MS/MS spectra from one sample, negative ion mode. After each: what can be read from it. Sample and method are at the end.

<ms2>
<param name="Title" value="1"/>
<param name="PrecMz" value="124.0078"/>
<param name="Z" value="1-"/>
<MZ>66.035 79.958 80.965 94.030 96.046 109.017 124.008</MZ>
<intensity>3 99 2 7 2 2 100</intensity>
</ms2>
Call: [M-H]- of C2H7NO3S; best candidate, uncertain: Taurine, NCCS(=O)(=O)O. Class: Organic sulfonic acids and derivatives. Estimated probability 0.62. It comes off at 1.3 min. Energy setting: 40.
Candidates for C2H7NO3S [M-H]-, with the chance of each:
- Taurine, NCCS(=O)(=O)O, p=0.62
- other, p=0.38

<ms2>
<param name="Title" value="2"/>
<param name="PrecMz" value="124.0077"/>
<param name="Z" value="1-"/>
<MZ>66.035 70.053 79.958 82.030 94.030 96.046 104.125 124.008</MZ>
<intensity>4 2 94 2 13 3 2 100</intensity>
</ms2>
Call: [M-H]- of C2H7NO3S; best candidate, uncertain: Taurine, NCCS(=O)(=O)O. Class: Organic sulfonic acids and derivatives. Estimated probability 0.69. It comes off at 2.9 min. Energy setting: 40.
Candidates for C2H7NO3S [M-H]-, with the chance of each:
- Taurine, NCCS(=O)(=O)O, p=0.69
- other, p=0.31

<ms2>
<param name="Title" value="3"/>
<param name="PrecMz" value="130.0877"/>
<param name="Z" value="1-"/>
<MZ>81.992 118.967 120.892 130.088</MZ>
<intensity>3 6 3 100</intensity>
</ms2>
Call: Best ion formula, uncertain: C6H12NO2-. It comes off at 1.5 min. Energy setting: 40.

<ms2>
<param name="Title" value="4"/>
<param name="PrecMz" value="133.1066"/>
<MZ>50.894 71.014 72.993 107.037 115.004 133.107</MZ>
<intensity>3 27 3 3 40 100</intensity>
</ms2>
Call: No annotation. It comes off at 1.4 min. Energy setting: 40.

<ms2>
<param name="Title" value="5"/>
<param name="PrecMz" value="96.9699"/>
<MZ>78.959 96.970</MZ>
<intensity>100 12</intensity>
<assignment>"CClO2- (loss of H2O)" "CH2ClO3- (precursor)"</assignment>
</ms2>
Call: Best ion formula, uncertain: CH2ClO3-. Estimated probability 0.84. It comes off at 1.4 min. Energy setting: 40.
Candidates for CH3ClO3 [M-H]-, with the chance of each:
- chloromethanetriol, OC(O)(O)Cl, p=0.35
- other, p=0.65

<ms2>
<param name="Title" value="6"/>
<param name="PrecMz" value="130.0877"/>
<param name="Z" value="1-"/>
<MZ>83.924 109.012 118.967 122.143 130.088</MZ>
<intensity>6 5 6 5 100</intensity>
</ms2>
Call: Best ion formula, uncertain: C6H12NO2-. It comes off at 1.8 min. Energy setting: 40.

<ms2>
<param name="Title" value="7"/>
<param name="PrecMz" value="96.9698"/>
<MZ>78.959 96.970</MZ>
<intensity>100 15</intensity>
<assignment>"CClO2- (loss of H2O)" "CH2ClO3- (precursor)"</assignment>
</ms2>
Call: Best ion formula, uncertain: CH2ClO3-. Estimated probability 0.88. It comes off at 1.3 min. Energy setting: 40.
Candidates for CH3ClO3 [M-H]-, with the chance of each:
- chloromethanetriol, OC(O)(O)Cl, p=0.24
- other, p=0.76

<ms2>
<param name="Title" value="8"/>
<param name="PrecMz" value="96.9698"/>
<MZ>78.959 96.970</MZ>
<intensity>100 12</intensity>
<assignment>"CClO2- (loss of H2O)" "CH2ClO3- (precursor)"</assignment>
</ms2>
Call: Best ion formula, uncertain: CH2ClO3-. This scan alone may not settle the call. Estimated probability 0.83. It comes off at 1.3 min. Energy setting: 40.
Candidates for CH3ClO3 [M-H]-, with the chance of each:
- chloromethanetriol, OC(O)(O)Cl, p=0.25
- other, p=0.75

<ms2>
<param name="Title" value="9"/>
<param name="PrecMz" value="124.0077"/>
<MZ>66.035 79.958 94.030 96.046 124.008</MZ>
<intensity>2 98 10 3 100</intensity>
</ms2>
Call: [M-H]- of C2H7NO3S; best candidate, uncertain: Taurine, NCCS(=O)(=O)O. Class: Organic sulfonic acids and derivatives. Estimated probability 0.69. It comes off at 2.8 min. Energy setting: 40.
Candidates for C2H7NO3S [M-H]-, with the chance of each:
- Taurine, NCCS(=O)(=O)O, p=0.69
- other, p=0.31

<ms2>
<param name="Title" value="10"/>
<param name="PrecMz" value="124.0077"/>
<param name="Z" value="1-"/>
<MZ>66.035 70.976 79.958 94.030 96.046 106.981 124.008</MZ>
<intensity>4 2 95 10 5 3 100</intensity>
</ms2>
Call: [M-H]- of C2H7NO3S; best candidate, uncertain: Taurine, NCCS(=O)(=O)O. Class: Organic sulfonic acids and derivatives. Estimated probability 0.69. It comes off at 3.0 min. Energy setting: 40.
Candidates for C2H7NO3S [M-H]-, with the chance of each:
- Taurine, NCCS(=O)(=O)O, p=0.69
- other, p=0.31

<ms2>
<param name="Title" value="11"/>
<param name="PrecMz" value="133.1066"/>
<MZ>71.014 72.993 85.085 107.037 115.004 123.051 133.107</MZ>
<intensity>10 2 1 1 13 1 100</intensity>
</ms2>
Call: No confident match or formula. It comes off at 1.3 min. Energy setting: 40.

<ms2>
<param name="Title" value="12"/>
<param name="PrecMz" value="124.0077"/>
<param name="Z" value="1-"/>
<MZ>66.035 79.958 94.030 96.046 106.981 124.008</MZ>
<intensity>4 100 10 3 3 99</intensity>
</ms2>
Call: Likely Taurine, NCCS(=O)(=O)O (C2H7NO3S, [M-H]-). This scan alone may not settle the call. Estimated probability 0.83. It comes off at 1.7 min. Energy setting: 40.
Candidates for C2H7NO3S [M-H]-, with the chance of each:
- Taurine, NCCS(=O)(=O)O, p=0.83
- other, p=0.17

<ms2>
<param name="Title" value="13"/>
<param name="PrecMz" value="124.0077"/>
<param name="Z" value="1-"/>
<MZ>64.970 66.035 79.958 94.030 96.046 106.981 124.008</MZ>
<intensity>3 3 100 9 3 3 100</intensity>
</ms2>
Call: [M-H]- of C2H7NO3S; best candidate, uncertain: Taurine, NCCS(=O)(=O)O. Class: Organic sulfonic acids and derivatives. Estimated probability 0.62. It comes off at 1.3 min. Energy setting: 40.
Candidates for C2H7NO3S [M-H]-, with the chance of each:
- Taurine, NCCS(=O)(=O)O, p=0.62
- other, p=0.38

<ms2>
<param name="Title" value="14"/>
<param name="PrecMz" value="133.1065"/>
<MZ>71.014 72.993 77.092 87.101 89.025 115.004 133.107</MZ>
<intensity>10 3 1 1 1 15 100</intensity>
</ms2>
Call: No annotation. It comes off at 1.2 min. Energy setting: 40.

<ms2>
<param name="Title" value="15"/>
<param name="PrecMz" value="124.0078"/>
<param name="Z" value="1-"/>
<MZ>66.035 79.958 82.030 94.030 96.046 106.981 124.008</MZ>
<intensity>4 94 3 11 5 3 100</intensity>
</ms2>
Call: [M-H]- of C2H7NO3S; best candidate, uncertain: Taurine, NCCS(=O)(=O)O. Class: Organic sulfonic acids and derivatives. Estimated probability 0.69. It comes off at 2.7 min. Energy setting: 40.
Candidates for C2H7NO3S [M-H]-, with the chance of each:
- Taurine, NCCS(=O)(=O)O, p=0.69
- other, p=0.31

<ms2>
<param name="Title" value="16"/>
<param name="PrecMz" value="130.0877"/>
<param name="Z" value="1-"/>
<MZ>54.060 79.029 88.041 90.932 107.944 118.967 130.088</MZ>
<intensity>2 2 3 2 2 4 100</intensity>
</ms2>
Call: Composition C6H12NO2-; not identified further. This scan alone may not settle the call. It comes off at 1.4 min. Energy setting: 40.

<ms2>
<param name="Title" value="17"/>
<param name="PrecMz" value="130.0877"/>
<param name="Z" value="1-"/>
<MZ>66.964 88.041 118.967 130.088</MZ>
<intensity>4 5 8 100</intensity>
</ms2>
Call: Best ion formula, uncertain: C6H12NO2-. It comes off at 1.7 min. Energy setting: 40.

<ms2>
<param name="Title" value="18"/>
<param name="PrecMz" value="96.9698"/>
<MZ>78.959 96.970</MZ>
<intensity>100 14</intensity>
<assignment>"CClO2- (loss of H2O)" "CH2ClO3- (precursor)"</assignment>
</ms2>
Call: Best ion formula, uncertain: CH2ClO3-. This scan alone may not settle the call. Estimated probability 0.85. It comes off at 1.5 min. Energy setting: 40.
Candidates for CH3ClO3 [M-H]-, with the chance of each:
- chloromethanetriol, OC(O)(O)Cl, p=0.17
- other, p=0.83

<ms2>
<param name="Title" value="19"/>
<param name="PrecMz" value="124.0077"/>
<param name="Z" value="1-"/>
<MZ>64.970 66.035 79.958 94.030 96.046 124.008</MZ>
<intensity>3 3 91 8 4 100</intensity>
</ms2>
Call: [M-H]- of C2H7NO3S; best candidate, uncertain: Taurine, NCCS(=O)(=O)O. Class: Organic sulfonic acids and derivatives. Estimated probability 0.69. It comes off at 2.7 min. Energy setting: 40.
Candidates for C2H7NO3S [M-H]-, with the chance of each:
- Taurine, NCCS(=O)(=O)O, p=0.69
- other, p=0.31

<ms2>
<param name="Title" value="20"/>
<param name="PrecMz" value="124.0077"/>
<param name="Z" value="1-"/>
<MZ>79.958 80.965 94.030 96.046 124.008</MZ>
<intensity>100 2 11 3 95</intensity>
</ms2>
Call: [M-H]- of C2H7NO3S; best candidate, uncertain: Taurine, NCCS(=O)(=O)O. Class: Organic sulfonic acids and derivatives. Estimated probability 0.69. It comes off at 3.1 min. Energy setting: 40.
Candidates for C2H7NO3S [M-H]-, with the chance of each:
- Taurine, NCCS(=O)(=O)O, p=0.69
- other, p=0.31

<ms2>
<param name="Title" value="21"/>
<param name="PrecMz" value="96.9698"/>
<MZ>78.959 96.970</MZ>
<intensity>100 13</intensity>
<assignment>"CClO2- (loss of H2O)" "CH2ClO3- (precursor)"</assignment>
</ms2>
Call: Best ion formula, uncertain: CH2ClO3-. Estimated probability 0.87. It comes off at 1.6 min. Energy setting: 40.
Candidates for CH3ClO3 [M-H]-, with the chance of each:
- chloromethanetriol, OC(O)(O)Cl, p=0.24
- other, p=0.76

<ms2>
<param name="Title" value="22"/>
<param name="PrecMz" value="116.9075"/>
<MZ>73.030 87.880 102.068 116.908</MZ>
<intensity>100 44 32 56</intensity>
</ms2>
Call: Best ion formula, uncertain: CCl3-. Much of the strong signal is not assigned to this ion. It comes off at 2.1 min. Energy setting: 40.

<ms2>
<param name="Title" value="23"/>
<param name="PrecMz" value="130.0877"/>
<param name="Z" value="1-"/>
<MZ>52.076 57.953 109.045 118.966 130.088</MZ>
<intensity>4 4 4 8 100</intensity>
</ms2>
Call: Best ion formula, uncertain: C6H12NO2-. It comes off at 1.6 min. Energy setting: 40.

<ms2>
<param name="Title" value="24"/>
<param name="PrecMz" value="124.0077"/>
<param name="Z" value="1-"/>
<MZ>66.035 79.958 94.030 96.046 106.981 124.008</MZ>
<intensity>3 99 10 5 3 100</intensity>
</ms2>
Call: [M-H]- of C2H7NO3S; best candidate, uncertain: Taurine, NCCS(=O)(=O)O. Class: Organic sulfonic acids and derivatives. Estimated probability 0.69. It comes off at 2.9 min. Energy setting: 40.
Candidates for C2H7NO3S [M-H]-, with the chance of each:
- Taurine, NCCS(=O)(=O)O, p=0.69
- other, p=0.31

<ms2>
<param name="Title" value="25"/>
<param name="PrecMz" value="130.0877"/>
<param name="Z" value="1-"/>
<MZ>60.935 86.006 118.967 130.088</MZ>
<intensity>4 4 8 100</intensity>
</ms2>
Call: Best ion formula, uncertain: C6H12NO2-. It comes off at 1.7 min. Energy setting: 40.

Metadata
Organism or sample type: Homo sapiens
Mass spectrometer: Thermo Q Exactive HF-X Orbitrap
Material: monocytes (cultured cells)
Treatment: untreated control
Method: reversed phase C18, negative mode
Sample: sample source: Cultured cells; chromatography: Reversed phase; ACQUITY UPLC BEH C18 (100 x 2.1mm,1.7um)
Data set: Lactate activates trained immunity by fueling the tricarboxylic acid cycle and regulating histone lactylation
